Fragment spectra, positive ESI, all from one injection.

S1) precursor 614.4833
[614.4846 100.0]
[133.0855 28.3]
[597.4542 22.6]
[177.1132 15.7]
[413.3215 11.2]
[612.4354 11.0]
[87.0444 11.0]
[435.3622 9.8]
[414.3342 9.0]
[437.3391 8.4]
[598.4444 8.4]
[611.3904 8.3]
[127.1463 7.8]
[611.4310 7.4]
Precursor loses NH3 to 597.4542. Fragments: 597.4542 C31H65O10+, 177.1132 C8H17O4+, 133.0855 C6H13O3+. Tentative composition C31H68NO10+. Eluted at 7.2 min.

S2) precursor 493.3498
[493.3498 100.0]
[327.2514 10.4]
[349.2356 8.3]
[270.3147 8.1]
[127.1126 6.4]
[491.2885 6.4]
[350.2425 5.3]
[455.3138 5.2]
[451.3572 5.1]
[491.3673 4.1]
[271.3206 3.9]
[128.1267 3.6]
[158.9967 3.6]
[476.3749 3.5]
Assigned ions: 349.2356 C19H34NaO4+, 127.1126 C8H15O+. Tentative composition C27H50NaO6+. Eluted at 9.2 min.

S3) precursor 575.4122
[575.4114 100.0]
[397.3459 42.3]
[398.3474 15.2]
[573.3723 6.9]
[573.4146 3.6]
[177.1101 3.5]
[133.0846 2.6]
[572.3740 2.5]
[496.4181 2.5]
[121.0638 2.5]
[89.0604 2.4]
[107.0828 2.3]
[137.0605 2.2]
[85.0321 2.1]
By mass alone: 137.0605 C8H9O2+, 89.0604 C4H9O2+. Eluted at 7.3 min.

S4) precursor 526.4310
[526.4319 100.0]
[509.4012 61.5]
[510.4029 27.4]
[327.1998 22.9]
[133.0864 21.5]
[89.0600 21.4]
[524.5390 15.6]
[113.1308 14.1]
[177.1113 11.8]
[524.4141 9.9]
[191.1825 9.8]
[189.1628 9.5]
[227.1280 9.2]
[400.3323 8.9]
Tentative composition C27H60NO8+. This spectrum alone may not be enough to confirm it. Eluted at 7.3 min.

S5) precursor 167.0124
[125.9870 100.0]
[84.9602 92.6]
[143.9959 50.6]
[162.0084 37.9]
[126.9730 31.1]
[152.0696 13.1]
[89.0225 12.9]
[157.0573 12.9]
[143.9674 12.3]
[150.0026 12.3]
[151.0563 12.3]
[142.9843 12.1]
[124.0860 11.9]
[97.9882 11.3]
By mass alone: 89.0225 C3H5O3+. Eluted at 10.0 min.

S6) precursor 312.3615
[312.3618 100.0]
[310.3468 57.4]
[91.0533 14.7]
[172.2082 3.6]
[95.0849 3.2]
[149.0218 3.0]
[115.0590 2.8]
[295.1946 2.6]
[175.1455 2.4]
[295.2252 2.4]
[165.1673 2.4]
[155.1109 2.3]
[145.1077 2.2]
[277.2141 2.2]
By mass alone: 95.0849 C7H11+. Ranked ion formulas (unconfirmed): C21H46N+ (33% of fragment height). Eluted at 6.5 min.

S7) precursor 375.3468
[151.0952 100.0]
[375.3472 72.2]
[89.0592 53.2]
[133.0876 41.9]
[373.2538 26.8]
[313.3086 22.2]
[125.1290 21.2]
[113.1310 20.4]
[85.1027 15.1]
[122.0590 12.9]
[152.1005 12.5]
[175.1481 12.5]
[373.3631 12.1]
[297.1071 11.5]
Tentative composition C22H47O4+. This scan alone may not settle the call. Eluted at 8.4 min.

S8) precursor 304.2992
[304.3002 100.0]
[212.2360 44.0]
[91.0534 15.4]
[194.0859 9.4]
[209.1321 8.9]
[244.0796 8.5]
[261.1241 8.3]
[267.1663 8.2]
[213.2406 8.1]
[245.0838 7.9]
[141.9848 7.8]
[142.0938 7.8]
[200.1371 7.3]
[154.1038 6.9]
Fragments: 212.2360 C14H30N+, 91.0534 C7H7+. Ion formula C21H38N+; adduct and structure open. Eluted at 9.1 min.

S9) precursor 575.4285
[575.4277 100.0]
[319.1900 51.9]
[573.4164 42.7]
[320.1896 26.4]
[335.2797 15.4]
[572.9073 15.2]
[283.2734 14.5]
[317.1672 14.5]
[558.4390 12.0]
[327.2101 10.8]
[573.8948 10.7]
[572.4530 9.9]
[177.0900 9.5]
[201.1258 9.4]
No annotation. Eluted at 9.2 min.

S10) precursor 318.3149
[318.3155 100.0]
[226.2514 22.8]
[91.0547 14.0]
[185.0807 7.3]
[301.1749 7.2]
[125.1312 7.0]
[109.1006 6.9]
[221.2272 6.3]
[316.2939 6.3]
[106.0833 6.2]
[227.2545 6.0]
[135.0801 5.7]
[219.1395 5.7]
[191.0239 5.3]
Fragment formulas: 109.1006 C8H13+, 91.0547 C7H7+. Tentative composition C22H40N+. Eluted at 6.3 min.

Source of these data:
Listed for the study as a whole: Homo sapiens, environmental samples
Instrument: maXis
Preparation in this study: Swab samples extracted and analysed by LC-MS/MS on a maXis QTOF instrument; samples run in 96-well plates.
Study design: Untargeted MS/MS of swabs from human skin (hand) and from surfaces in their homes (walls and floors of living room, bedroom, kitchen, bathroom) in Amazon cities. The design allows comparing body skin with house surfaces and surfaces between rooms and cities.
Material: house floor surface
Study: Amazon skin and environmental samples
